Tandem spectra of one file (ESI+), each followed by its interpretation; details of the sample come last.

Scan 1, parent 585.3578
[70.066,9%] = C4H8N+, [86.098,6%], [116.071,18%] = C5H10NO2+, [127.088,7%], [155.081,25%] = C7H11N2O2+, [197.127,8%], [225.118,5%] = C6H17N4O5+, [233.153,5%], [240.166,8%] = C7H22N5O4+, [245.129,6%] = C14H17N2O2+, [246.131,5%], [268.168,25%], [340.181,9%] = C11H26N5O7+, [341.179,5%] = C10H25N6O7+, [341.193,7%], [369.190,6%], [387.222,100%], [513.233,7%].
Result: Tentative composition C27H49N6O8+. This spectrum alone may not be enough to confirm it. Estimated probability 0.52. tR 10.1 min.

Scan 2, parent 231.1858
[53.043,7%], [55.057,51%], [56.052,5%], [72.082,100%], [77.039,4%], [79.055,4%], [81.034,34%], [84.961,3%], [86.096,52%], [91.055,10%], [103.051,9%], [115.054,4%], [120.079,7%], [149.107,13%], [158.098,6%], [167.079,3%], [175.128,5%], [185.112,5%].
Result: Fragments with one fitting formula: 149.107 C9H13N2+, 91.055 C7H7+, 86.096 C5H12N+. No confident formula. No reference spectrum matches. tR 10.1 min.

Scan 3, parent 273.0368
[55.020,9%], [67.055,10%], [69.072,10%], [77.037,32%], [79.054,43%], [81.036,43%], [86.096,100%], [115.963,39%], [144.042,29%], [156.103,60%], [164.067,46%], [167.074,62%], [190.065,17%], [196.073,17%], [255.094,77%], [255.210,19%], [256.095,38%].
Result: Fragments with one fitting formula: 79.054 C6H7+, 67.055 C5H7+. No confident formula. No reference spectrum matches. tR 10.1 min.

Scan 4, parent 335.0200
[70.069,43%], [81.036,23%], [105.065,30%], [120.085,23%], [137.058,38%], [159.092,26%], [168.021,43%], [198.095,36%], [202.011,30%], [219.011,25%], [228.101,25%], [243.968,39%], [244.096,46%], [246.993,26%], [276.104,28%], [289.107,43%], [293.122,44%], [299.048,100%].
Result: No confident formula. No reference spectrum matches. tR 10.1 min.

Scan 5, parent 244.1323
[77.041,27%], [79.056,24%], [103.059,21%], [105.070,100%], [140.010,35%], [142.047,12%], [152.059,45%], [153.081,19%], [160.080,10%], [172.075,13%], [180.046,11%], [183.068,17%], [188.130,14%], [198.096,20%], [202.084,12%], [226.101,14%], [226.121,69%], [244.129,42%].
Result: Ion C15H18NO2+, likely [M+H]+ of C15H17NO2; structure open. Some main peaks are unassigned, so the spectrum may be mixed. tR 10.1 min.

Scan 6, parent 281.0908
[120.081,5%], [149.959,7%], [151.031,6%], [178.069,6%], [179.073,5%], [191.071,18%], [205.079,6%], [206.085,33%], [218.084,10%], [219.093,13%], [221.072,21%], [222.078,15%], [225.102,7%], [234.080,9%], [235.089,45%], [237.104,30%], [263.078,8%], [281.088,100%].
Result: Neutral losses: C2H4O2 to 221.072. Fragments with one fitting formula: 120.081 C8H10N+. No confident formula. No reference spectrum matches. tR 10.1 min.

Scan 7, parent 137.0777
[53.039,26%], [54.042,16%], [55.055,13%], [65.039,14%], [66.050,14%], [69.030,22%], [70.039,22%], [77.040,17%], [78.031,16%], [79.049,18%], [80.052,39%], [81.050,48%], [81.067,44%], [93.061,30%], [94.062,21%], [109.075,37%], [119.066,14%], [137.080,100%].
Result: Tentative composition C8H10NO+. The selected precursor is its M+1 isotope peak. tR 10.2 min.

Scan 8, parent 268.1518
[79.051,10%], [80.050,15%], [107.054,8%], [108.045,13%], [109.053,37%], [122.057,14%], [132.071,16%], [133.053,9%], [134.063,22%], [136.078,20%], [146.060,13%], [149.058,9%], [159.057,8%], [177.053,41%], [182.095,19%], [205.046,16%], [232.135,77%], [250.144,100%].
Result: No confident formula. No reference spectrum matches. tR 10.2 min.

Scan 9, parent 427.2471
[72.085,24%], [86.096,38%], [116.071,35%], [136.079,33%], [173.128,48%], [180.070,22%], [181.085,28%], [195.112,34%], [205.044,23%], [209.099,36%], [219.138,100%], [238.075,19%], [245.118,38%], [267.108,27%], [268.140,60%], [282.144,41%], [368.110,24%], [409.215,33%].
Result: Fragments with one fitting formula: 116.071 C5H10NO2+, 86.096 C5H12N+. No confident formula. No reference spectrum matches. tR 10.2 min.

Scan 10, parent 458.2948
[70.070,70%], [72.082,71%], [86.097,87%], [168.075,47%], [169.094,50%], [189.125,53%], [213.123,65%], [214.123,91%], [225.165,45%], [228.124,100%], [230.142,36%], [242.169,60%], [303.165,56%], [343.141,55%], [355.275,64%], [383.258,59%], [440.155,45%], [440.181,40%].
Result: Fragments with one fitting formula: 86.097 C5H12N+, 72.082 C4H10N+. No confident formula. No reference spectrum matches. tR 10.2 min.

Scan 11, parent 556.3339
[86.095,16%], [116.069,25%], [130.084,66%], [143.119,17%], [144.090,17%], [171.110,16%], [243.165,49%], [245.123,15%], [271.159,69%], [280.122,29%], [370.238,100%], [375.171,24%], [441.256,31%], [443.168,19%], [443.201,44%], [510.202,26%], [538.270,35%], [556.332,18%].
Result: Fragments with one fitting formula: 143.119 C7H15N2O+, 86.095 C5H12N+. No confident formula. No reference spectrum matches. tR 10.2 min.

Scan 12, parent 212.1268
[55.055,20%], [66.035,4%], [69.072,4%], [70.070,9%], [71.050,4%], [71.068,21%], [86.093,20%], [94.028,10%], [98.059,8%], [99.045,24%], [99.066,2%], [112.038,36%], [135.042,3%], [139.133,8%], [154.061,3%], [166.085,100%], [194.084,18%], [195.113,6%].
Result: Tentative composition C11H18NO3+. tR 10.2 min.

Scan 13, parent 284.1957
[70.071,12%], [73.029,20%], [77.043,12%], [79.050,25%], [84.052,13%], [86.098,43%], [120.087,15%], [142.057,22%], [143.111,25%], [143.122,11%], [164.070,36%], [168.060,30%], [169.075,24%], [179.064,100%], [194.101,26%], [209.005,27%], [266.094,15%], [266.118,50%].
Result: Tentative composition C14H26N3O3+. Another ion of the same compound would help confirm this. Some main peaks are unassigned, so the spectrum may be mixed. tR 10.2 min.

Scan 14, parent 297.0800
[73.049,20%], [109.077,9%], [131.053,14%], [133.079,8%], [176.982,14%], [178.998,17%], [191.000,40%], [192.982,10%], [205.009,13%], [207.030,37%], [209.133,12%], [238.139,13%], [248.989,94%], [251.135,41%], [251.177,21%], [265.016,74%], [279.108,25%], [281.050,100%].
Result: Likely siloxane background ion. Estimated probability 0.95. tR 10.2 min.

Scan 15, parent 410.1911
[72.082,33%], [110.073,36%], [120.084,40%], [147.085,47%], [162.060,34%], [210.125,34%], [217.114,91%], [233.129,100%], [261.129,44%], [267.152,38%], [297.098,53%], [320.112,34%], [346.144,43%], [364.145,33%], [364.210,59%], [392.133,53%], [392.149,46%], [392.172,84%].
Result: No confident formula. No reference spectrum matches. tR 10.2 min.

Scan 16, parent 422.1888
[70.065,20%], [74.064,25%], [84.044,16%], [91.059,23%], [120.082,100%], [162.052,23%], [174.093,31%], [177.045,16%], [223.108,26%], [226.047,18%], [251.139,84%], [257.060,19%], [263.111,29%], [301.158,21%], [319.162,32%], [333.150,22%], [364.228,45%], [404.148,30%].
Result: Fragments with one fitting formula: 120.082 C8H10N+, 84.044 C4H6NO+, 70.065 C4H8N+. No confident formula. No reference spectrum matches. tR 10.2 min.

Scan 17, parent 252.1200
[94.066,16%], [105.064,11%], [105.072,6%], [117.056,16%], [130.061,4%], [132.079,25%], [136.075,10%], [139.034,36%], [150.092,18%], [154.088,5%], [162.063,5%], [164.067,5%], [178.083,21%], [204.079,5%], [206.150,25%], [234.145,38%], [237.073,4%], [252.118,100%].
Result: Fragments with one fitting formula: 94.066 C6H8N+. No confident formula. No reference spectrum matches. tR 10.3 min.

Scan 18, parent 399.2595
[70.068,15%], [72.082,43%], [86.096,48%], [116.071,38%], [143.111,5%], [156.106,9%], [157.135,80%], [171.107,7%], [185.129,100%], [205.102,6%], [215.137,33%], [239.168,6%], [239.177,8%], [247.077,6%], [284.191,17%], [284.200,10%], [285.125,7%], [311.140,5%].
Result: Fragments with one fitting formula: 116.071 C5H10NO2+, 86.096 C5H12N+. No confident formula. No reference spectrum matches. tR 10.3 min.

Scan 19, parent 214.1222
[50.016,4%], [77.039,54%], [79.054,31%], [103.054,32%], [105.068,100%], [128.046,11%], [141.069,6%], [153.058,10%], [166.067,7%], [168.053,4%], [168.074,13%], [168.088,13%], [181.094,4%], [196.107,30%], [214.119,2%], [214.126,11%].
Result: Fragments with one fitting formula: 141.069 C11H9+, 79.054 C6H7+, 77.039 C6H5+. No confident formula. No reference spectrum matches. tR 10.3 min.

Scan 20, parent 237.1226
[77.041,10%], [78.034,18%] = C5H4N+, [79.043,29%] = C5H5N+•, [80.049,15%] = C5H6N+, [105.047,9%], [106.028,10%] = C6H4NO+, [108.041,17%], [123.055,13%] = C6H7N2O+, [123.096,10%], [134.050,40%], [135.056,42%] = C7H7N2O+, [148.063,17%] = C8H8N2O+•, [150.089,11%], [151.083,45%], [191.119,100%] = C11H15N2O+ (CH2O2 lost), [193.135,16%] = C11H17N2O+ (CO2 lost), [194.062,10%], [237.121,18%] = precursor.
Result: Ion C12H17N2O3+, likely [M+H]+ of C12H16N2O3; structure open. Likely class: Carboxylic acids and derivatives. Estimated probability 0.74. tR 10.3 min.
Candidates for C12H16N2O3 [M+H]+, with the chance of each: 0.38 4-methyl-2-(pyridine-3-carbonylamino)pentanoic acid, CC(C)CC(NC(=O)c1cccnc1)C(=O)O | 0.04 4-methyl-2-(pyridine-4-carbonylamino)pentanoic acid, CC(C)CC(NC(=O)c1ccncc1)C(=O)O | 0.04 2-(pyridine-3-carbonylamino)hexanoic acid, CCCCC(NC(=O)c1cccnc1)C(=O)O | 0.03 3-methyl-2-(pyridine-3-carbonylamino)pentanoic acid, CCC(C)C(NC(=O)c1cccnc1)C(=O)O (in silico) | 0.51 none of these

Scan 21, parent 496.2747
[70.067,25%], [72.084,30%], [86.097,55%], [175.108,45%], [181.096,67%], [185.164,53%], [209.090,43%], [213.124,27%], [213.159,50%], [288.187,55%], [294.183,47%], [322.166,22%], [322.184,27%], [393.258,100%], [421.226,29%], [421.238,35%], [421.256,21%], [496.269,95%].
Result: Fragments with one fitting formula: 86.097 C5H12N+. No confident formula. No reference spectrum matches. tR 10.3 min.

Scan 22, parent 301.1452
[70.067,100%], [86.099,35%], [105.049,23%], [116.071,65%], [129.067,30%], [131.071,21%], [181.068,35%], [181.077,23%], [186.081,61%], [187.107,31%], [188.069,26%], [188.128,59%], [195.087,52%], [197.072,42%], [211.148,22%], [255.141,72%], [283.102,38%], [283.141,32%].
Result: Neutral losses: CH2O2 to 255.141. Fragments with one fitting formula: 116.071 C5H10NO2+. No confident formula. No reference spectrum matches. tR 10.3 min.

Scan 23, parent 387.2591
[55.057,10%], [72.082,100%], [86.097,14%] = C5H12N+, [129.102,42%] = C6H13N2O+, [132.100,9%], [143.121,9%], [152.094,5%], [157.097,47%] = C7H13N2O2+, [171.114,6%] = C8H15N2O2+, [185.165,4%], [211.146,19%], [231.170,33%] = C11H23N2O3+, [256.167,34%] = C12H22N3O3+, [270.189,5%], [288.173,5%] = C16H22N3O2+ (C2H13NO3 lost), [288.195,5%], [324.120,3%], [387.265,15%] = precursor.
Result: Ion C18H35N4O5+, likely [M+H]+ of C18H34N4O5; structure open. Likely class: Polypeptides. Estimated probability 0.95. tR 10.3 min.
Candidates for C18H34N4O5 [M+H]+, with the chance of each: 0.08 CCC(C)C(NC(=O)C(NC(=O)C(NC(=O)CN)C(C)C)C(C)C)C(=O)O (in silico) | 0.03 CC(C)CC(NC(=O)C(NC(=O)C(NC(=O)CN)C(C)C)C(C)C)C(=O)O (in silico) | 0.89 none of these

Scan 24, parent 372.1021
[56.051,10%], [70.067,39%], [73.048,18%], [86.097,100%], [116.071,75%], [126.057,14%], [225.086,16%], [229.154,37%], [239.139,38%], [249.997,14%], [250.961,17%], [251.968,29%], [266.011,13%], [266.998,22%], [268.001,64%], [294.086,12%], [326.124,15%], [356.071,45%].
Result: Fragments with one fitting formula: 116.071 C5H10NO2+, 86.097 C5H12N+. No confident formula. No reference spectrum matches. tR 10.3 min.

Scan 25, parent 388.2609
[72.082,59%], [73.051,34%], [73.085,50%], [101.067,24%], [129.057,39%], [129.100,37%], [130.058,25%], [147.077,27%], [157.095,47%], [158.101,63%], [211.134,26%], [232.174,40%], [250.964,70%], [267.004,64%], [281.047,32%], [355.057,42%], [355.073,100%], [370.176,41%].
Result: No confident formula. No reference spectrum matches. tR 10.3 min.

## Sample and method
Source given for the study: vinegar
Mass spectrometer: Agilent 5977B,  TripleTOF5600
Material: commercial vinegar
Dataset: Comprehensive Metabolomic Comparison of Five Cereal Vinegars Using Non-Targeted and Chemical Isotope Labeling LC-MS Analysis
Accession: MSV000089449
